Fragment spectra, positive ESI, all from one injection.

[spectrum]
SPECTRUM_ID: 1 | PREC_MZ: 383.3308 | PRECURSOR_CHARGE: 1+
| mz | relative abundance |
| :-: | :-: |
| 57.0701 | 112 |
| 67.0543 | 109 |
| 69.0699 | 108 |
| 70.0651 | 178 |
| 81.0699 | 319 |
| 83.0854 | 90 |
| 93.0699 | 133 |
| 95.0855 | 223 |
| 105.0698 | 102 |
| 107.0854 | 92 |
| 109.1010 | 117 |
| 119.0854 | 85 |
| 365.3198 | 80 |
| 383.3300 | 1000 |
Precursor loses H2O to 365.3198. By mass alone: 119.0854 C9H11+, 109.1010 C8H13+, 107.0854 C8H11+, 105.0698 C8H9+, 95.0855 C7H11+, 93.0699 C7H9+, 83.0854 C6H11+, 81.0699 C6H9+, 70.0651 C4H8N+, 69.0699 C5H9+, 67.0543 C5H7+, 57.0701 C4H9+. Commonly read as 70.0651 (proline immonium), though other structures fit. Observed at 1.3 min.

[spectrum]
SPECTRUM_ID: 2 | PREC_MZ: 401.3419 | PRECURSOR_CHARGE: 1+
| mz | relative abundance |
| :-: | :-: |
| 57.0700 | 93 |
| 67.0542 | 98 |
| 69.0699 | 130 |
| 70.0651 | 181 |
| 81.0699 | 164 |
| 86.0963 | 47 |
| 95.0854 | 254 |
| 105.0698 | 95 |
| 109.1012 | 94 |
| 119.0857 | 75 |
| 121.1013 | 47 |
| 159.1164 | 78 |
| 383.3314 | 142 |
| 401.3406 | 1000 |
Precursor loses H2O to 383.3314. By mass alone: 159.1164 C12H15+, 121.1013 C9H13+, 119.0857 C9H11+, 109.1012 C8H13+, 105.0698 C8H9+, 95.0854 C7H11+, 86.0963 C5H12N+, 81.0699 C6H9+, 70.0651 C4H8N+, 69.0699 C5H9+, 67.0542 C5H7+, 57.0700 C4H9+. Commonly read as 86.0963 (leucine or isoleucine immonium), 70.0651 (proline immonium), though other structures fit. Observed at 1.3 min.

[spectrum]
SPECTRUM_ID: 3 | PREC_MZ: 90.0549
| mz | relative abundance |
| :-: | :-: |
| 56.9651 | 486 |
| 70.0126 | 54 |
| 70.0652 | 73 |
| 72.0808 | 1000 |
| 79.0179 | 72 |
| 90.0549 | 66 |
Ion formula C3H8NO2+; adduct and structure open. Some main peaks are unassigned, so the spectrum may be mixed. Observed at 1.3 min.

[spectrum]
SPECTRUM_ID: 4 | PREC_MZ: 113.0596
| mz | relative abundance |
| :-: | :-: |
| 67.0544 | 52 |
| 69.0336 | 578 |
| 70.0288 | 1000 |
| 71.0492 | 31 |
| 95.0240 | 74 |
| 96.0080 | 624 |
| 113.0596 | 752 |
Likely formula C6H8O2 ([M+H]+, ion C6H9O2+). Observed at 1.3 min.

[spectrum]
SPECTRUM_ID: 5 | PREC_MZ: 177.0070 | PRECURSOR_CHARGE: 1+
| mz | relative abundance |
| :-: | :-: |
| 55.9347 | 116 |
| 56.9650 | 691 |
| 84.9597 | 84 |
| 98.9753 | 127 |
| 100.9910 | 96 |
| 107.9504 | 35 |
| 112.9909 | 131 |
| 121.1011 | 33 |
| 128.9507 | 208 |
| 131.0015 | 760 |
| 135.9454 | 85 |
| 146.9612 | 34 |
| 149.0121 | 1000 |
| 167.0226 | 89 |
Likely inorganic or metal-containing ion. Observed at 1.3 min.

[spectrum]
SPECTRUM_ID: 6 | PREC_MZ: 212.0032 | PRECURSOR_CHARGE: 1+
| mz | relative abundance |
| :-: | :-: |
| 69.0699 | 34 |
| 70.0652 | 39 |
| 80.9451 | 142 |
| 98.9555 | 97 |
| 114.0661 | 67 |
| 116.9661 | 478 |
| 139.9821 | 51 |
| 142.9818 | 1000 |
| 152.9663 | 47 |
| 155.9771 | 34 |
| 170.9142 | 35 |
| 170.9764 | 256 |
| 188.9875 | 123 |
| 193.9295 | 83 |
Likely inorganic or metal-containing ion. This scan alone may not settle the call. Observed at 1.3 min.

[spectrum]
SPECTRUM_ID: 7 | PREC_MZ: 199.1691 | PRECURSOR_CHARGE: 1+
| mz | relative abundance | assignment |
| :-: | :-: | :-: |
| 55.0546 | 618 | C4H7+ |
| 67.0543 | 411 | C5H7+ |
| 69.0700 | 700 | C5H9+ |
| 74.0965 | 1000 |  |
| 79.0543 | 461 | C6H7+ |
| 80.9451 | 427 |  |
| 81.0698 | 438 | C6H9+ |
| 83.0855 | 530 | C6H11+ |
| 93.0699 | 562 | C7H9+ |
| 107.0855 | 475 | C8H11+ |
| 116.9661 | 843 |  |
| 142.9819 | 918 |  |
| 154.9817 | 497 |  |
| 170.9767 | 809 |  |
Likely formula C12H22O2 ([M+H]+, ion C12H23O2+). Observed at 1.3 min.

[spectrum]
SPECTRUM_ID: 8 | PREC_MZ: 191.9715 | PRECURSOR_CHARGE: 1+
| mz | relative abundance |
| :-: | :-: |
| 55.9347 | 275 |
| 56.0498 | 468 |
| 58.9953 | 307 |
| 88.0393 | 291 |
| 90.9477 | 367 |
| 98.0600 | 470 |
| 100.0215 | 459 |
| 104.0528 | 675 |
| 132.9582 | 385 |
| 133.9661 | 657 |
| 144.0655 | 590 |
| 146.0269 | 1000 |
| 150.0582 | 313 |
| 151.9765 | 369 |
Reads as iron adduct ion (FeC4H8O5+). This scan alone may not settle the call. Observed at 1.3 min.

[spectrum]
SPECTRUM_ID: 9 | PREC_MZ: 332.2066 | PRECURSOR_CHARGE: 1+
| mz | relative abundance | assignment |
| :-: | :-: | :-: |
| 57.0701 | 107 | C4H9+ |
| 71.0855 | 79 | C5H11+ |
| 72.0808 | 789 | C4H10N+ |
| 74.0600 | 85 | C3H8NO+ |
| 84.0444 | 148 | C4H6NO+ |
| 86.0964 | 1000 | C5H12N+ |
| 113.0596 | 85 | C6H9O2+ |
| 130.0501 | 79 | C5H8NO3+ |
| 173.1283 | 343 |  |
| 185.1648 | 410 |  |
| 201.1240 | 172 |  |
| 213.1599 | 320 |  |
| 314.2077 | 73 |  |
| 314.2759 | 128 |  |
Tentative composition C16H30NO6+. This scan alone may not settle the call. Observed at 1.3 min.

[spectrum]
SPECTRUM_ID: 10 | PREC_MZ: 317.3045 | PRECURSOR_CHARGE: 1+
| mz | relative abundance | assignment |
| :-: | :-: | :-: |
| 57.0338 | 1000 | C3H5O+ |
| 57.0702 | 778 | C4H9+ |
| 71.0857 | 469 | C5H11+ |
| 75.0442 | 690 | C3H7O2+ |
| 85.1012 | 264 | C6H13+ |
| 86.0966 | 89 |  |
| 93.0545 | 591 | C3H9O3+ |
| 95.0857 | 89 | C7H11+ |
| 142.9820 | 207 |  |
| 154.9815 | 284 |  |
| 172.9924 | 188 |  |
| 196.9920 | 222 |  |
| 199.0081 | 196 |  |
| 227.0038 | 154 |  |
Probably MG O-16:0, C19H40O3, as [M+H]+. Observed at 1.3 min.

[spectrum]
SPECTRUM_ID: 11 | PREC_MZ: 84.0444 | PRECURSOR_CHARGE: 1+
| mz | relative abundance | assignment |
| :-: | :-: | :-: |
| 55.0545 | 9 |  |
| 56.0498 | 273 | C3H6N+ |
| 84.0443 | 1000 | C4H6NO+ precursor |
Likely formula C4H5NO ([M+H]+, ion C4H6NO+). Observed at 1.3 min.

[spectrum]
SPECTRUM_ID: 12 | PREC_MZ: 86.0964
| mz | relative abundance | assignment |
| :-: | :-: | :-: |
| 53.0025 | 46 |  |
| 56.0497 | 30 | C3H6N+ |
| 56.9651 | 115 |  |
| 57.0576 | 65 |  |
| 58.0654 | 149 | C3H8N+ |
| 68.0496 | 75 |  |
| 69.0336 | 193 |  |
| 69.0700 | 346 | C5H9+ |
| 75.0097 | 26 |  |
| 84.0148 | 26 |  |
| 86.0964 | 1000 | C5H12N+ precursor |
Likely formula C5H11N ([M+H]+, ion C5H12N+). Observed at 1.3 min.
Structure candidates for C5H11N [M+H]+, most likely first: 0.09 pentan-2-imine, CCCC(C)=N; 0.06 Piperidine, C1CCNCC1; 0.03 2-methylbutan-1-imine, CCC(C)C=N; 0.82 none of these

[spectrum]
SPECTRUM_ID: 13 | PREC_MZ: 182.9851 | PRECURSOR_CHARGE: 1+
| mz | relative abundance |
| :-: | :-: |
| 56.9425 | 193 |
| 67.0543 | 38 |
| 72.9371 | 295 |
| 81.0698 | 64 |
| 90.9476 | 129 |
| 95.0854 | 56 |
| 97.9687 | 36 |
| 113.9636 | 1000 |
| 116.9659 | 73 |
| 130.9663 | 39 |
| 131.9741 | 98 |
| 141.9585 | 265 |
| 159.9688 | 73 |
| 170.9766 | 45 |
Likely inorganic or metal-containing ion. Observed at 1.3 min.

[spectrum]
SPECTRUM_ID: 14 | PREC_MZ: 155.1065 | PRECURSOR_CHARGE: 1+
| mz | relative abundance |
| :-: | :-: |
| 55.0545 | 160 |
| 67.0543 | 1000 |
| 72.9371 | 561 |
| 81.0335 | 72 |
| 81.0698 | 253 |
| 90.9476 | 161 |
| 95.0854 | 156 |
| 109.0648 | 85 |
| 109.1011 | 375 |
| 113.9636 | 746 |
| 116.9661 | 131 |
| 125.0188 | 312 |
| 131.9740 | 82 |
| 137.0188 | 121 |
Likely formula C9H14O2 ([M+H]+, ion C9H15O2+). Observed at 1.4 min.

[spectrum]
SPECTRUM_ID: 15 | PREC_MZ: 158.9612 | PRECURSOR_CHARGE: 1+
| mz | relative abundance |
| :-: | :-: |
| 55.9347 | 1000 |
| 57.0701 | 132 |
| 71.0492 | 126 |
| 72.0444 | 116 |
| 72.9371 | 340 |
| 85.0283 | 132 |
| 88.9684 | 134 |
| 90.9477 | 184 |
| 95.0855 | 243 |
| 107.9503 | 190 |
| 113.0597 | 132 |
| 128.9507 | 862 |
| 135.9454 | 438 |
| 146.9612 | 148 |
Likely inorganic or metal-containing ion. Observed at 1.4 min.

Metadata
Organism: Mus musculus
Instrument: Q Exactive
Preparation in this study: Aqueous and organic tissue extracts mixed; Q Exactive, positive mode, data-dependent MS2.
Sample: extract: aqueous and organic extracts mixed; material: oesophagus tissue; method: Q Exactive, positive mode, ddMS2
Project: Mice GIMap Oesophagus Positive
